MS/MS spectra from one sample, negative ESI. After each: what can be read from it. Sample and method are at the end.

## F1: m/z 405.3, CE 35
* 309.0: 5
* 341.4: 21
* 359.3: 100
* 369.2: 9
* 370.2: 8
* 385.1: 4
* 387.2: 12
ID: Tentative composition C21H41O5S-. This spectrum alone may not be enough to confirm it. tR 3609 s.

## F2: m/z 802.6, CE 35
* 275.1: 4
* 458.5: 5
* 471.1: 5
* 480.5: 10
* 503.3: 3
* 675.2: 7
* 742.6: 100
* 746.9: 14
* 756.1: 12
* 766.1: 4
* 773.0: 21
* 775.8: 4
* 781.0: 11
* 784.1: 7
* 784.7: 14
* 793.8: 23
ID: Tentative composition C43H81NO10P-. This spectrum alone may not be enough to confirm it. tR 4468 s.

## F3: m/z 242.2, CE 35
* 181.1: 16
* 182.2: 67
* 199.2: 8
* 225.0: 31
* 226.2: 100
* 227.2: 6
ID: Tentative composition C13H24NO3-. A better scan would help confirm this. tR 3746 s.

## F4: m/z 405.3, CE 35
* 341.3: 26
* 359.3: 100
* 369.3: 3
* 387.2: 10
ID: Tentative composition C21H41O5S-. This spectrum alone may not be enough to confirm it. tR 4268 s.

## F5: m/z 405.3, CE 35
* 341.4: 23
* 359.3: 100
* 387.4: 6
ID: Tentative composition C21H41O5S-. This spectrum alone may not be enough to confirm it. tR 4234 s.

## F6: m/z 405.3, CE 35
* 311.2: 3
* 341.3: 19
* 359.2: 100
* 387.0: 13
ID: Tentative composition C21H41O5S-. This spectrum alone may not be enough to confirm it. tR 3786 s.

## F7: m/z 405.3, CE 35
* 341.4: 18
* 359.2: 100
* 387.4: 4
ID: Tentative composition C21H41O5S-. This spectrum alone may not be enough to confirm it. tR 3926 s.

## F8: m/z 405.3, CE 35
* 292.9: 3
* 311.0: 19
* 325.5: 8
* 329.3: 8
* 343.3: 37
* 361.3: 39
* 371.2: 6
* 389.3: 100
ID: Tentative composition C21H41O5S-. This spectrum alone may not be enough to confirm it. tR 4479 s.

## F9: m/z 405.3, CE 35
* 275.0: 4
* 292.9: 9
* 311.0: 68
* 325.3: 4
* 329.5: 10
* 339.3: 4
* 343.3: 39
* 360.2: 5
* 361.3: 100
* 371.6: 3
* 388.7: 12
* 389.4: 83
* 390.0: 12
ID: Tentative composition C21H41O5S-. This spectrum alone may not be enough to confirm it. tR 4240 s.

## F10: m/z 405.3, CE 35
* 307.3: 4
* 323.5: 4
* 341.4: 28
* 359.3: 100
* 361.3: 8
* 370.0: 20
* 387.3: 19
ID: Tentative composition C21H41O5S-. This spectrum alone may not be enough to confirm it. tR 3400 s.

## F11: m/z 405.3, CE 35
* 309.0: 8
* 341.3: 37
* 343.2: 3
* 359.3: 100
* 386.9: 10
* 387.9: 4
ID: Tentative composition C21H41O5S-. This spectrum alone may not be enough to confirm it. tR 3364 s.

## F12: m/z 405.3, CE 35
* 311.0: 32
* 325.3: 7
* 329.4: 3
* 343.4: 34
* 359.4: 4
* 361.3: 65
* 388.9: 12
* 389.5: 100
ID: Tentative composition C21H41O5S-. This spectrum alone may not be enough to confirm it. tR 4305 s.

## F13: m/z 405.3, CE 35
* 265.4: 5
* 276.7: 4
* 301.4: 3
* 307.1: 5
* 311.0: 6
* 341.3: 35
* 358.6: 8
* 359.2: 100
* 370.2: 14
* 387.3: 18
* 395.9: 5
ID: Tentative composition C21H41O5S-. This spectrum alone may not be enough to confirm it. tR 3435 s.

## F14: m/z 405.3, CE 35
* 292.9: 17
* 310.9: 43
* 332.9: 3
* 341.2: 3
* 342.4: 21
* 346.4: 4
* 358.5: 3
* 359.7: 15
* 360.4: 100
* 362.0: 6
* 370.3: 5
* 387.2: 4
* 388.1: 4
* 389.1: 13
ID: Tentative composition C21H41O5S-. A better scan would help confirm this. tR 4463 s.

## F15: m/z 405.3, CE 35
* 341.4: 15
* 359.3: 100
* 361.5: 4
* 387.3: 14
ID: Tentative composition C21H41O5S-. This spectrum alone may not be enough to confirm it. tR 3856 s.

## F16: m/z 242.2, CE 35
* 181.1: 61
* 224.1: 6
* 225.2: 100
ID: Tentative composition C13H24NO3-. This spectrum alone may not be enough to confirm it. tR 3726 s.

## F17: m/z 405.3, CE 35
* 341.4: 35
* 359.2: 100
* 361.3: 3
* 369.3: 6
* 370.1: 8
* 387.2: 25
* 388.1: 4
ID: Tentative composition C21H41O5S-. This spectrum alone may not be enough to confirm it. tR 3645 s.

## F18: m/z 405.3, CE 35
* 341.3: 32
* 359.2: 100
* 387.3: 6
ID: Tentative composition C21H41O5S-. This spectrum alone may not be enough to confirm it. tR 4097 s.

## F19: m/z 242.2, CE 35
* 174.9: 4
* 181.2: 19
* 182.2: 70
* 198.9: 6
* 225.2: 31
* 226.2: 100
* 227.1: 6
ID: Tentative composition C13H24NO3-. A better scan would help confirm this. tR 3744 s.

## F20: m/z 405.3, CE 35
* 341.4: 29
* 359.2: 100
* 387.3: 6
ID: Tentative composition C21H41O5S-. This spectrum alone may not be enough to confirm it. tR 4302 s.

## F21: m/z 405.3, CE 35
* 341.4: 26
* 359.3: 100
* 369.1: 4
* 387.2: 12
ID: Tentative composition C21H41O5S-. This spectrum alone may not be enough to confirm it. tR 4166 s.

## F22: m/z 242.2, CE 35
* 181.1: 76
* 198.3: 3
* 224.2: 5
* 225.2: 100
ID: Tentative composition C13H24NO3-. This spectrum alone may not be enough to confirm it. tR 3763 s.

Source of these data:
Mass spectrometer: LTQ-FT (Thermo Fisher Scientific)
This injection: blank or medium control
Data set: LC-MS analysis of parsley
Repository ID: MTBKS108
